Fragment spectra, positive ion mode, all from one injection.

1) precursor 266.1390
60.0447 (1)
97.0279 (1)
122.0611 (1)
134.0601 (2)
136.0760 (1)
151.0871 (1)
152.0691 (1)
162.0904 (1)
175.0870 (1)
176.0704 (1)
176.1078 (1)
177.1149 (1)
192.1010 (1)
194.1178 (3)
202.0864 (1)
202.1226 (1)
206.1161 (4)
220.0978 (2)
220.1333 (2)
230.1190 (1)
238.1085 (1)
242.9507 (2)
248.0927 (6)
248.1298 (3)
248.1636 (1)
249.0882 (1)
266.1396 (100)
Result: Composition C14H20NO4+; not identified further. (p = 0.96). Eluted at 0.8 min.
Annotated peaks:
  266.1396 = precursor
  248.1298 = C14H18NO3+ (loss of H2O)
  238.1085 = C12H16NO4+ (loss of C2H4)
  230.1190 = C14H16NO2+ (loss of 2 H2O)
  220.1333 = C13H18NO2+ (loss of CH2O2)
  220.0978 = C12H14NO3+ (loss of C2H6O)
  202.1226 = C13H16NO+ (loss of CH2O2 + H2O)
  202.0864 = C12H12NO2+ (loss of C2H8O2)
  194.1178 = C11H16NO2+ (loss of C3H4O2)
  176.1078 = C11H14NO+ (loss of C3H6O3)
  176.0704 = C10H10NO2+ (loss of C4H10O2)
  136.0760 = C8H10NO+
  134.0601 = C8H8NO+
  122.0611 = C7H8NO+
  97.0279 = C5H5O2+
  60.0447 = C2H6NO+

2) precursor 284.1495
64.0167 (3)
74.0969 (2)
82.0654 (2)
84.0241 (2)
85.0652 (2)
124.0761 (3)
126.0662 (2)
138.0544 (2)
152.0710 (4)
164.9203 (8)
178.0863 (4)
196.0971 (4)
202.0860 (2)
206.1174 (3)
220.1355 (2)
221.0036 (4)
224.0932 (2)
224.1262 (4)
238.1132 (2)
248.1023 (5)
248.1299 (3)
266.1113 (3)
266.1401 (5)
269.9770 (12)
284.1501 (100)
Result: Composition C14H22NO5+; not identified further. Another ion of the same compound would help confirm this. Eluted at 0.9 min.

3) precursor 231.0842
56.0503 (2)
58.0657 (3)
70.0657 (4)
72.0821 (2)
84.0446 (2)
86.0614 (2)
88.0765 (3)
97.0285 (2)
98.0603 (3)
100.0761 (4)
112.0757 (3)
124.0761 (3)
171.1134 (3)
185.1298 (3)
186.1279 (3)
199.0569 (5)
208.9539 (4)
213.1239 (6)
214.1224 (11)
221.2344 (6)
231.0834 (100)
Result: Small ions: 124.0761 C7H10NO+, 112.0757 C6H10NO+, 100.0761 C5H10NO+, 98.0603 C5H8NO+, 84.0446 C4H6NO+, 70.0657 C4H8N+, 58.0657 C3H8N+. Eluted at 0.8 min.

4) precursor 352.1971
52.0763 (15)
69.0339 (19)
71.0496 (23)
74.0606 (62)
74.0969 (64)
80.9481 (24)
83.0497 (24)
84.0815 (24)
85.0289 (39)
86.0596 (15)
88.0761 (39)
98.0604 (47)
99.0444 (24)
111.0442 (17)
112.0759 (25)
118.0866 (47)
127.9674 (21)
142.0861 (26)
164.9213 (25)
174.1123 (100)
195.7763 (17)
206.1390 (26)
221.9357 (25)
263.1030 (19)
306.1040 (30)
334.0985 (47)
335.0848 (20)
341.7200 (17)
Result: Likely formula C15H29NO8 ([M+H]+, ion C15H30NO8+). A better scan would help confirm this. (p = 0.89). Eluted at 0.9 min.
Annotated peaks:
  206.1390 = C9H20NO4+
  174.1123 = C8H16NO3+
  142.0861 = C7H12NO2+
  118.0866 = C5H12NO2+
  112.0759 = C6H10NO+
  111.0442 = C6H7O2+
  99.0444 = C5H7O2+
  98.0604 = C5H8NO+
  88.0761 = C4H10NO+
  86.0596 = C4H8NO+
  85.0289 = C4H5O2+
  84.0815 = C5H10N+
  83.0497 = C5H7O+
  74.0969 = C4H12N+
  74.0606 = C3H8NO+
  71.0496 = C4H7O+
  69.0339 = C4H5O+

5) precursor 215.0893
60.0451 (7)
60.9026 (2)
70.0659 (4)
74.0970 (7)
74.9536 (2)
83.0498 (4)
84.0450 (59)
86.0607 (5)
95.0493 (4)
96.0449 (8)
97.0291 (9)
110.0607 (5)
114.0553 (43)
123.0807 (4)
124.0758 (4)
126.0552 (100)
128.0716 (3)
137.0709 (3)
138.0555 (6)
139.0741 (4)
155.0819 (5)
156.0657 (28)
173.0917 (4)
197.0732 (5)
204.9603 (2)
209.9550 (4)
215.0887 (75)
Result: Small ions: 156.0657 C7H10NO3+, 138.0555 C7H8NO2+, 96.0449 C5H6NO+, 84.0450 C4H6NO+. Eluted at 1.0 min.

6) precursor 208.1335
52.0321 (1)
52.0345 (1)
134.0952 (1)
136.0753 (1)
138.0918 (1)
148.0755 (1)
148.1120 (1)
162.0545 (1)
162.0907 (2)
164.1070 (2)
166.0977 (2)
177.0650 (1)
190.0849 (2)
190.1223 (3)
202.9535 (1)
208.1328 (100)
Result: Composition C12H18NO2+; not identified further. Eluted at 0.9 min.

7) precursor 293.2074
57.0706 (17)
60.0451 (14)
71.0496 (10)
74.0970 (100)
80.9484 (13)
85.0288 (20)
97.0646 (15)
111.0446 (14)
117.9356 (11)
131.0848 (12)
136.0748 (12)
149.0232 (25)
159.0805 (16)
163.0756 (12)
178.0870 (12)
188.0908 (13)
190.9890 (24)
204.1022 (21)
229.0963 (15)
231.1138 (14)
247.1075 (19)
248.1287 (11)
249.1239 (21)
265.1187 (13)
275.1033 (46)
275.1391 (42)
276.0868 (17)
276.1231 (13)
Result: Small ions: 85.0288 C4H5O2+, 74.0970 C4H12N+, 71.0496 C4H7O+. Eluted at 0.9 min.

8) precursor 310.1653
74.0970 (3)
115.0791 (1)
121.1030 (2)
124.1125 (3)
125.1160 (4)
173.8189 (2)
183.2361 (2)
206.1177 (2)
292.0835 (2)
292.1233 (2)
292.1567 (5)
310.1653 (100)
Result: Best ion formula, uncertain: C16H24NO5+. A better scan would help confirm this. Eluted at 0.9 min.

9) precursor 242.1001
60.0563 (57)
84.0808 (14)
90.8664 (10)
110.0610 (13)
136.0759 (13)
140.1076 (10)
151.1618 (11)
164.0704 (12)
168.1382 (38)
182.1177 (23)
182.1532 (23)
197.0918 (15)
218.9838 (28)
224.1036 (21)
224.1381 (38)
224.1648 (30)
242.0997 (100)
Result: Composition C9H17NNaO5+; not identified further. Another ion of the same compound would help confirm this. Eluted at 0.9 min.

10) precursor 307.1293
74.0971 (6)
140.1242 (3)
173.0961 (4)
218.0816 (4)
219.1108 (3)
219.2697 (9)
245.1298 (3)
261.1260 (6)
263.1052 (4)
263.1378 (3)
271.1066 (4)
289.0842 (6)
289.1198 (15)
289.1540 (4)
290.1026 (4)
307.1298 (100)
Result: Best ion formula, uncertain: C15H19N2O5+. A better scan would help confirm this. Eluted at 0.9 min.

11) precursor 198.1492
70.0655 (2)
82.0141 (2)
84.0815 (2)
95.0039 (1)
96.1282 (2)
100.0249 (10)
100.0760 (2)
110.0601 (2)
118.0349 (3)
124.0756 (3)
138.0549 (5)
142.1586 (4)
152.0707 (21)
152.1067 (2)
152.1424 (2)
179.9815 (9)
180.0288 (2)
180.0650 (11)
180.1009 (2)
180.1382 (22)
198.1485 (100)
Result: Composition C11H20NO2+; not identified further. May be an in-source fragment. Eluted at 0.9 min.

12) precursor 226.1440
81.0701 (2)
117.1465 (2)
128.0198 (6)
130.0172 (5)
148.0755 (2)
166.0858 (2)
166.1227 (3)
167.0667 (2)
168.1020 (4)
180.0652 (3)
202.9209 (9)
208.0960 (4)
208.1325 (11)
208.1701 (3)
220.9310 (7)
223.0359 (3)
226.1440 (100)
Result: Best ion formula, uncertain: C12H20NO3+. Eluted at 0.8 min.

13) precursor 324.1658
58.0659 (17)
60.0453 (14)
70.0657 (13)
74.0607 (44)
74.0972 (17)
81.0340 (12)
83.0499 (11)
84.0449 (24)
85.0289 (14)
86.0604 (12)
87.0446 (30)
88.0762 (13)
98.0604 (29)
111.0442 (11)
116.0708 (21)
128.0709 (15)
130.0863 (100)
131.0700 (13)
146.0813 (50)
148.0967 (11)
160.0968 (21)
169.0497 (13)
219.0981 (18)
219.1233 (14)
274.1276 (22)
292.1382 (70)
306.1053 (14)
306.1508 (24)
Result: Likely formula C13H25NO8 ([M+H]+, ion C13H26NO8+). (p = 0.85). Eluted at 0.8 min.
Annotated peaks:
  219.1233 = C10H19O5+
  169.0497 = C8H9O4+
  160.0968 = C7H14NO3+
  148.0967 = C6H14NO3+
  146.0813 = C6H12NO3+
  131.0700 = C6H11O3+
  130.0863 = C6H12NO2+
  128.0709 = C6H10NO2+
  116.0708 = C5H10NO2+
  111.0442 = C6H7O2+
  98.0604 = C5H8NO+
  88.0762 = C4H10NO+
  87.0446 = C4H7O2+
  86.0604 = C4H8NO+
  85.0289 = C4H5O2+
  84.0449 = C4H6NO+
  83.0499 = C5H7O+
  81.0340 = C5H5O+
  74.0972 = C4H12N+
  74.0607 = C3H8NO+
  70.0657 = C4H8N+
  60.0453 = C2H6NO+
  58.0659 = C3H8N+

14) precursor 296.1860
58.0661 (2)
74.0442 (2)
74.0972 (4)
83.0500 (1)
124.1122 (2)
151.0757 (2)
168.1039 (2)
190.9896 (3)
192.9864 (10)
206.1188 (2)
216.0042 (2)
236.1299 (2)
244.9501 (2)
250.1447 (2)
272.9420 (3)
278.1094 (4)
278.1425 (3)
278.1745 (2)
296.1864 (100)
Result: Neutral losses: C2H6O to 250.1447. Small ions: 151.0757 C9H11O2+, 124.1122 C8H14N+. Eluted at 0.9 min.

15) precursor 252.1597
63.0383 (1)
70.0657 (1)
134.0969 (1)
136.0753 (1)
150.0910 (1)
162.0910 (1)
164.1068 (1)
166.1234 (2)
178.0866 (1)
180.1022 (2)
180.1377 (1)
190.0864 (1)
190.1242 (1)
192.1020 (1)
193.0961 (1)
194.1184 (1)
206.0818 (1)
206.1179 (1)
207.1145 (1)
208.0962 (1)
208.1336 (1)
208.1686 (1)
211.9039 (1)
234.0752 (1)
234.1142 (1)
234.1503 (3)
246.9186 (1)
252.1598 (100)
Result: Best ion formula, uncertain: C14H22NO3+. (p = 0.77). Eluted at 0.9 min.
Annotated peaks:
  252.1598 = precursor
  234.1503 = C14H20NO2+ (loss of H2O)
  208.1336 = C12H18NO2+ (loss of C2H4O)
  206.1179 = C12H16NO2+ (loss of C2H6O)
  194.1184 = C11H16NO2+ (loss of C3H6O)
  192.1020 = C11H14NO2+ (loss of C3H8O)
  190.1242 = C12H16NO+ (loss of C2H6O2)
  190.0864 = C11H12NO2+ (loss of C3H10O)
  180.1022 = C10H14NO2+ (loss of C4H8O)
  178.0866 = C10H12NO2+ (loss of C4H10O)
  166.1234 = C10H16NO+ (loss of C4H6O2)
  164.1068 = C10H14NO+ (loss of C4H8O2)
  162.0910 = C10H12NO+ (loss of C4H10O2)
  150.0910 = C9H12NO+
  136.0753 = C8H10NO+
  134.0969 = C9H12N+
  70.0657 = C4H8N+

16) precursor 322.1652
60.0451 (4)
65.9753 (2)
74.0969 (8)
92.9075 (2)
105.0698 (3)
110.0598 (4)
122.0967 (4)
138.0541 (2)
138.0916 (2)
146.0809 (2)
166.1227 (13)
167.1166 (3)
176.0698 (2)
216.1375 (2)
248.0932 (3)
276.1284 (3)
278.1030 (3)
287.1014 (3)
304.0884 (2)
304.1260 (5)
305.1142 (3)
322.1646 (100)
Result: Best ion formula, uncertain: C17H24NO5+. A better scan would help confirm this. (p = 0.72). Eluted at 1.0 min.
Annotated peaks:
  322.1646 = precursor
  278.1030 = C14H16NO5+ (loss of C3H8)
  248.0932 = C13H14NO4+ (loss of C4H10O)
  166.1227 = C10H16NO+
  146.0809 = C6H12NO3+
  138.0916 = C8H12NO+
  122.0967 = C8H12N+
  110.0598 = C6H8NO+
  105.0698 = C8H9+
  74.0969 = C4H12N+
  60.0451 = C2H6NO+

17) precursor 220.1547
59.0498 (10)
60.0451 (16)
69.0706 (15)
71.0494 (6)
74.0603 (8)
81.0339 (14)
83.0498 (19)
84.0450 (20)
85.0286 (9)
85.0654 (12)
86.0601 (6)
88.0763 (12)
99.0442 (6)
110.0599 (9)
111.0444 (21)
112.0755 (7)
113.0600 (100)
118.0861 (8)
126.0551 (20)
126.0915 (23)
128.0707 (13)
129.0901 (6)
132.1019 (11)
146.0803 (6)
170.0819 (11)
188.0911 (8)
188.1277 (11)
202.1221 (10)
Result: Best ion formula, uncertain: C10H22NO4+. A better scan would help confirm this. (p = 0.77). Eluted at 1.0 min.
Annotated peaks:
  132.1019 = C6H14NO2+ (loss of C4H8O2)
  126.0915 = C7H12NO+ (loss of C3H10O3)
  118.0861 = C5H12NO2+
  113.0600 = C6H9O2+
  112.0755 = C6H10NO+
  111.0444 = C6H7O2+
  110.0599 = C6H8NO+
  99.0442 = C5H7O2+
  88.0763 = C4H10NO+
  86.0601 = C4H8NO+
  85.0654 = C5H9O+
  85.0286 = C4H5O2+
  84.0450 = C4H6NO+
  83.0498 = C5H7O+
  81.0339 = C5H5O+
  74.0603 = C3H8NO+
  71.0494 = C4H7O+
  69.0706 = C5H9+
  60.0451 = C2H6NO+
  59.0498 = C3H7O+

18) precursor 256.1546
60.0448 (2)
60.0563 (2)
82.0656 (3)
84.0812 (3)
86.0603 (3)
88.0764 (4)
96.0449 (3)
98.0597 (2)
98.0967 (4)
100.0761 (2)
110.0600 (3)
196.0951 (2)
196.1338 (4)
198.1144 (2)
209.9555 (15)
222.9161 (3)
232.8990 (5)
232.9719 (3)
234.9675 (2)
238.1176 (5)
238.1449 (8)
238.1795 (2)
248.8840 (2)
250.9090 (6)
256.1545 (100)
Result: Best ion formula, uncertain: C13H22NO4+. A better scan would help confirm this. Eluted at 0.9 min.

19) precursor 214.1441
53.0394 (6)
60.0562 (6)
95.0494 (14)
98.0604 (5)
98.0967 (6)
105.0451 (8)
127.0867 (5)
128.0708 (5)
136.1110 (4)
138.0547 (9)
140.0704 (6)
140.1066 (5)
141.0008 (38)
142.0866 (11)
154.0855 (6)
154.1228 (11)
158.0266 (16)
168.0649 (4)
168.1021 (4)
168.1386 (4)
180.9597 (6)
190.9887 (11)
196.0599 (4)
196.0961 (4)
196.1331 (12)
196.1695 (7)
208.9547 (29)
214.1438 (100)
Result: Best ion formula, uncertain: C11H20NO3+. A better scan would help confirm this. Eluted at 0.9 min.

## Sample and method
Source given for the study: environmental samples
Mass spectrometer: Q Exactive HF
Preparation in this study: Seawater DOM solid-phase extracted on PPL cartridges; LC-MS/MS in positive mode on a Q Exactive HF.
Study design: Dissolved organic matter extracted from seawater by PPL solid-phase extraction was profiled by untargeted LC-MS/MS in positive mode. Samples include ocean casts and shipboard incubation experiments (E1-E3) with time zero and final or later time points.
Extract: PPL solid-phase extraction
Material: seawater dissolved organic matter
Method: LC-MS/MS positive mode, Q Exactive HF
Setting: incubation experiment E3
Project: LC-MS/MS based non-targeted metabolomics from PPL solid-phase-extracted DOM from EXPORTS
